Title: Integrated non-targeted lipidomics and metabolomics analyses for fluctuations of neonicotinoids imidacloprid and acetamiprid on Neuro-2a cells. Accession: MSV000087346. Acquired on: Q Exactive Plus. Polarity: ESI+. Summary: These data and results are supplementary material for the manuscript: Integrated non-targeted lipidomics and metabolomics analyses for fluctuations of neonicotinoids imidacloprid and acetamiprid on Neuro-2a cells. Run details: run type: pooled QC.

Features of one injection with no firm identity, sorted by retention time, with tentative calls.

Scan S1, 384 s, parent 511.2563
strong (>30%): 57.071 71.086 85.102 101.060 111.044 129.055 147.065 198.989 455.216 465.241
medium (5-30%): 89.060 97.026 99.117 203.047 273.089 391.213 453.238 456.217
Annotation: Fragments with one fitting formula: 129.055 C6H9O3+, 111.044 C6H7O2+, 101.060 C5H9O2+, 99.117 C7H15+, 89.060 C4H9O2+, 85.102 C6H13+, 71.086 C5H11+, 57.071 C4H9+. Possible markers: 89.060 (polyethylene glycol unit).

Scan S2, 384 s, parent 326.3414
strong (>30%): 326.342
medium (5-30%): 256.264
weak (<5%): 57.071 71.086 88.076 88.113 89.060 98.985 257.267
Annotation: Ion C21H44NO+, likely [M+H]+ of C21H43NO; structure open. Likely class: Fatty Acyls. Estimated probability 0.97.
Candidates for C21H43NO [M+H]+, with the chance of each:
  amylamine-C16:0, CCCCCCCCCCCCCCCC(=O)NCCCCC (0.16)
  N-(3-methylbutyl)hexadecanamide, CCCCCCCCCCCCCCCC(=O)NCCC(C)C (0.10)
  CCCCCCCCCCCCCCCC(=O)NCC(C)CC (in silico) (0.06)
  other (0.68)
Peak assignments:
  m/z 326.342 precursor
  m/z 256.264 C16H34NO+ (C5H10 lost)
  m/z 88.076 C4H10NO+
  m/z 71.086 C5H11+
  m/z 57.071 C4H9+

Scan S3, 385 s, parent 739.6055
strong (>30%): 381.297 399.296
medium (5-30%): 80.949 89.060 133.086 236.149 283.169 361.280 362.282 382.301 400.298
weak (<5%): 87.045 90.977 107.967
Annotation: The ion is C42H84NaO8+.

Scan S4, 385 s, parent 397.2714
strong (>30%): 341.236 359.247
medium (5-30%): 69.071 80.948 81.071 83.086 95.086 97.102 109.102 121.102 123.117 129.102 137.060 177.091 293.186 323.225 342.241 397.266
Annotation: Fragments with one fitting formula: 129.102 C6H13N2O+, 121.102 C9H13+, 109.102 C8H13+, 97.102 C7H13+, 95.086 C7H11+, 83.086 C6H11+, 81.071 C6H9+, 69.071 C5H9+.

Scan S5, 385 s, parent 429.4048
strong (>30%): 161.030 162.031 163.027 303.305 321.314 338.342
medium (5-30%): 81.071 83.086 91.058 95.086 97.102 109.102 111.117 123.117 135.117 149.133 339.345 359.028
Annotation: Tentative composition C25H53N2O3+. A better scan would help confirm this. Estimated probability 0.74.
Peak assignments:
  m/z 338.342 C22H44NO+ (C3H9NO2 lost)
  m/z 303.305 C22H39+ (C3H14N2O3 lost)
  m/z 149.133 C11H17+
  m/z 135.117 C10H15+
  m/z 111.117 C8H15+
  m/z 109.102 C8H13+
  m/z 97.102 C7H13+
  m/z 95.086 C7H11+
  m/z 83.086 C6H11+
  m/z 81.071 C6H9+

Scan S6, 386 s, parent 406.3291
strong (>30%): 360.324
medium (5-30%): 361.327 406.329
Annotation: Ion C23H45NNaO3+, likely [M+Na]+ of C23H45NO3; structure open. Estimated probability 0.72.
Candidates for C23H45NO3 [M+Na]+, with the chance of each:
  Serinolamide A, CCCCCCCCCCCCCC=CCCC(=O)N(C)C(CO)COC (0.26)
  11-(dodecanoylamino)undecanoic acid, CCCCCCCCCCCC(=O)NCCCCCCCCCCC(=O)O (0.04)
  other (0.70)
Peak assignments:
  m/z 406.329 precursor
  m/z 360.324 C22H43NNaO+ (CH2O2 lost)

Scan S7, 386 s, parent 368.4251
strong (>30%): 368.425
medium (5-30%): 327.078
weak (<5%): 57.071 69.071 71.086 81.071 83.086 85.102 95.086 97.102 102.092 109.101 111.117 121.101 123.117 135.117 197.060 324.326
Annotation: Fragments with one fitting formula: 135.117 C10H15+, 121.101 C9H13+, 111.117 C8H15+, 109.101 C8H13+, 102.092 C5H12NO+, 97.102 C7H13+, 95.086 C7H11+, 85.102 C6H13+, 83.086 C6H11+, 81.071 C6H9+, 71.086 C5H11+, 69.071 C5H9+, 57.071 C4H9+.

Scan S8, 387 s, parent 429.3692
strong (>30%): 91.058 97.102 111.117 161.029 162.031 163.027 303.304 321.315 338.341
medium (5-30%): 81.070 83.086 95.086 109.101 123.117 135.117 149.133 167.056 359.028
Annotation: Fragments with one fitting formula: 149.133 C11H17+, 135.117 C10H15+, 111.117 C8H15+, 109.101 C8H13+, 97.102 C7H13+, 95.086 C7H11+, 83.086 C6H11+, 81.070 C6H9+.

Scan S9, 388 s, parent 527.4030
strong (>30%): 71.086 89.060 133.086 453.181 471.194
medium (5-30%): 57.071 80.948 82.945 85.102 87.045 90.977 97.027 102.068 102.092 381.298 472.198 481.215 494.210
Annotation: Fragments with one fitting formula: 102.092 C5H12NO+, 89.060 C4H9O2+, 87.045 C4H7O2+, 85.102 C6H13+, 71.086 C5H11+, 57.071 C4H9+. Possible markers: 89.060 (polyethylene glycol unit).

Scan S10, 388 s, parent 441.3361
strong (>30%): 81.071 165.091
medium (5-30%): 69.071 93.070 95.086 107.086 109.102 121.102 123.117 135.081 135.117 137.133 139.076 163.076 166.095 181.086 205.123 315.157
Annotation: Ion C29H45O3+, likely [M+H]+ of C29H44O3; structure open. Likely class: Prenol lipids. Estimated probability 0.79.
Candidates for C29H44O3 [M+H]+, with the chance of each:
  Vatiquinone, CC(C)=CCCC(C)=CCCC(C)=CCCC(C)(O)CCC1=C(C)C(=O)C(C)=C(C)C1=O (0.41)
  13'-hydroxy-alpha-tocotrienol, CC(=CCCC(C)=CCCC(C)=CCCC1(C)CCc2c(C)c(O)c(C)c(C)c2O1)CO (0.13)
  CC(C)=CCCC(C)=CCCC(C)=CCCC1(C)CCc2c(CO)c(O)c(C)c(C)c2O1 (0.06)
  other (0.40)
Peak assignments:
  m/z 205.123 C13H17O2+
  m/z 181.086 C10H13O3+
  m/z 165.091 C10H13O2+
  m/z 163.076 C10H11O2+
  m/z 139.076 C8H11O2+
  m/z 137.133 C10H17+
  m/z 135.117 C10H15+
  m/z 135.081 C9H11O+
  m/z 121.102 C9H13+
  m/z 109.102 C8H13+
  m/z 107.086 C8H11+
  m/z 95.086 C7H11+
  m/z 93.070 C7H9+
  m/z 81.071 C6H9+
  m/z 69.071 C5H9+

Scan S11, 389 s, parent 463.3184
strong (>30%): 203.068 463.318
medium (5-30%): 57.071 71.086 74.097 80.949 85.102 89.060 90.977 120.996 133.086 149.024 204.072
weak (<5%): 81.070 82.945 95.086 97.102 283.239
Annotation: Ion C29H44NaO3+, likely [M+Na]+ of C29H44O3; structure open. Estimated probability 0.78.
Peak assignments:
  m/z 463.318 precursor
  m/z 203.068 C10H12NaO3+
  m/z 149.024 C8H5O3+
  m/z 95.086 C7H11+
  m/z 85.102 C6H13+
  m/z 71.086 C5H11+
  m/z 57.071 C4H9+

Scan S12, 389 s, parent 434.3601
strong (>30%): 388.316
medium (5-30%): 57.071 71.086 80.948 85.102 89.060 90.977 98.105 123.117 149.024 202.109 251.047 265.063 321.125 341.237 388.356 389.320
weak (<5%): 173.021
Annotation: Tentative formulas, best first: C22H48N3O5+, score 0.16. Neutral losses: CH2O2 to 388.356. Fragments with one fitting formula: 89.060 C4H9O2+, 85.102 C6H13+, 71.086 C5H11+, 57.071 C4H9+.

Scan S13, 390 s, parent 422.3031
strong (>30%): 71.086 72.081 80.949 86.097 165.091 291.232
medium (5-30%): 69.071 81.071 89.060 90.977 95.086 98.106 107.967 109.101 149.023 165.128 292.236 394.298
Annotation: Tentative formulas, best first: C21H45NO5P+, score 0.17. Fragments with one fitting formula: 165.128 C11H17O+, 109.101 C8H13+, 95.086 C7H11+, 89.060 C4H9O2+, 86.097 C5H12N+, 81.071 C6H9+, 72.081 C4H10N+, 71.086 C5H11+, 69.071 C5H9+. Possible markers: 89.060 (polyethylene glycol unit), 86.097 (leucine or isoleucine immonium).

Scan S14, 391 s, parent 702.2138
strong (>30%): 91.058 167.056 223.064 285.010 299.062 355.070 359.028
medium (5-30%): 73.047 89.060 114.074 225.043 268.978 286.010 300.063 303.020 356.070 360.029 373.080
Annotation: Likely siloxane background ion. Estimated probability 0.95.

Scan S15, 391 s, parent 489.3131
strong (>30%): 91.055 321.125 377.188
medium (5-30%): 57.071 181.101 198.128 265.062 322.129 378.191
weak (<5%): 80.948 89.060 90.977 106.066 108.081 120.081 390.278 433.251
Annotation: Ion C29H46O4P+, likely [M+H]+ of C29H45O4P; structure open. A better scan would help confirm this. Estimated probability 0.79.
Candidates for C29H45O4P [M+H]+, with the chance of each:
  bis(2,4-ditert-butylphenyl) methyl phosphate, COP(=O)(Oc1ccc(C(C)(C)C)cc1C(C)(C)C)Oc1ccc(C(C)(C)C)cc1C(C)(C)C (0.30)
  Cc1cc(C(C)(C)C)c(OP(=O)(O)Oc2ccc(C(C)(C)C)cc2C(C)(C)C)c(C(C)(C)C)c1 (in silico) (0.07)
  other (0.63)
Peak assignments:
  m/z 377.188 C21H30O4P+ (C8H16 lost)
  m/z 321.125 C17H22O4P+ (C12H24 lost)
  m/z 265.062 C13H14O4P+
  m/z 181.101 C14H13+
  m/z 91.055 C7H7+
  m/z 57.071 C4H9+

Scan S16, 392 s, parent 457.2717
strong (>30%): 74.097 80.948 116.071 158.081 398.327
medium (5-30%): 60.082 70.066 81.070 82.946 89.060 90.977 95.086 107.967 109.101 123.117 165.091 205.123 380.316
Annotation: Fragments with one fitting formula: 116.071 C5H10NO2+, 109.101 C8H13+, 95.086 C7H11+, 89.060 C4H9O2+, 81.070 C6H9+, 74.097 C4H12N+, 70.066 C4H8N+. Possible markers: 70.066 (proline immonium).

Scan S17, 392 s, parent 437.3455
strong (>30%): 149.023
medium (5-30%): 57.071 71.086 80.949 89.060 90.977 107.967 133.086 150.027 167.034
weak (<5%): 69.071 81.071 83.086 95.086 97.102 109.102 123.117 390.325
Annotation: Fragments with one fitting formula: 89.060 C4H9O2+, 71.086 C5H11+.

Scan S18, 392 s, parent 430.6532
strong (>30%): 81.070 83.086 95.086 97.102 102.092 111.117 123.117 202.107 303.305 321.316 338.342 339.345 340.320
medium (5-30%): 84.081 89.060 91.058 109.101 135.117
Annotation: Fragments with one fitting formula: 135.117 C10H15+, 111.117 C8H15+, 109.101 C8H13+, 102.092 C5H12NO+, 97.102 C7H13+, 95.086 C7H11+, 89.060 C4H9O2+, 84.081 C5H10N+, 83.086 C6H11+, 81.070 C6H9+. Possible markers: 89.060 (polyethylene glycol unit), 84.081 (lysine or pipecolate immonium).

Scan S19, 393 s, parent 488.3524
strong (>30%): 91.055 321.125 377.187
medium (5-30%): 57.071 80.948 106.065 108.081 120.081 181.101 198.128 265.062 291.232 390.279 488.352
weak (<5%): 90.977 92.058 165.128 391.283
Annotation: Fragments with one fitting formula: 120.081 C8H10N+, 108.081 C7H10N+, 106.065 C7H8N+, 91.055 C7H7+, 57.071 C4H9+. Possible markers: 91.055 (benzyl or tropylium).

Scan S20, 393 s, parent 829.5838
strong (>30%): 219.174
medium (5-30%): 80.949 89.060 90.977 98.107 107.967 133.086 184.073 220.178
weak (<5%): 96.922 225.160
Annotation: Fragments with one fitting formula: 133.086 C6H13O3+, 89.060 C4H9O2+.

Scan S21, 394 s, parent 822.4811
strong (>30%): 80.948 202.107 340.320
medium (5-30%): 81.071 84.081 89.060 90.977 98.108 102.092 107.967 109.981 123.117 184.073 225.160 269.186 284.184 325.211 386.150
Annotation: Fragments with one fitting formula: 102.092 C5H12NO+, 89.060 C4H9O2+, 84.081 C5H10N+.

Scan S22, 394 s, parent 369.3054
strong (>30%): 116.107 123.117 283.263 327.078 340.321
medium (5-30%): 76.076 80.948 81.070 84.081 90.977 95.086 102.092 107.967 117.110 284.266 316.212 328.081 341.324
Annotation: Fragments with one fitting formula: 116.107 C6H14NO+, 102.092 C5H12NO+, 95.086 C7H11+, 84.081 C5H10N+, 81.070 C6H9+, 76.076 C3H10NO+.

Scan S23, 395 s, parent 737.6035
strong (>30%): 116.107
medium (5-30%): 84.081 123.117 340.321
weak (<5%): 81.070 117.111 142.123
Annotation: Tentative formulas, best first: C43H81N2O7+, score 0.74. Assuming C43H81N2O7+: fragment formulas: 340.321 C21H42NO2+, 142.123 C8H16NO+, 116.107 C6H14NO+, 84.081 C5H10N+.

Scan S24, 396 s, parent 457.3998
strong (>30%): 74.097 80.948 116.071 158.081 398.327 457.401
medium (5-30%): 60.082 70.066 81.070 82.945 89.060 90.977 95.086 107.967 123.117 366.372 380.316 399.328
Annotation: Tentative formulas, best first: C26H53N2O4+, score 0.30. Neutral losses: C3H9N to 398.327. Fragments with one fitting formula: 116.071 C5H10NO2+, 95.086 C7H11+, 89.060 C4H9O2+, 81.070 C6H9+, 74.097 C4H12N+, 70.066 C4H8N+, 60.082 C3H10N+. Possible markers: 70.066 (proline immonium).

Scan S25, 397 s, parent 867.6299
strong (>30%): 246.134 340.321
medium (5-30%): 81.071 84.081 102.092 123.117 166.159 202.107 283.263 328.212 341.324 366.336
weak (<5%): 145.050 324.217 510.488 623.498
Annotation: Fragments with one fitting formula: 166.159 C11H20N+, 102.092 C5H12NO+, 84.081 C5H10N+, 81.071 C6H9+.
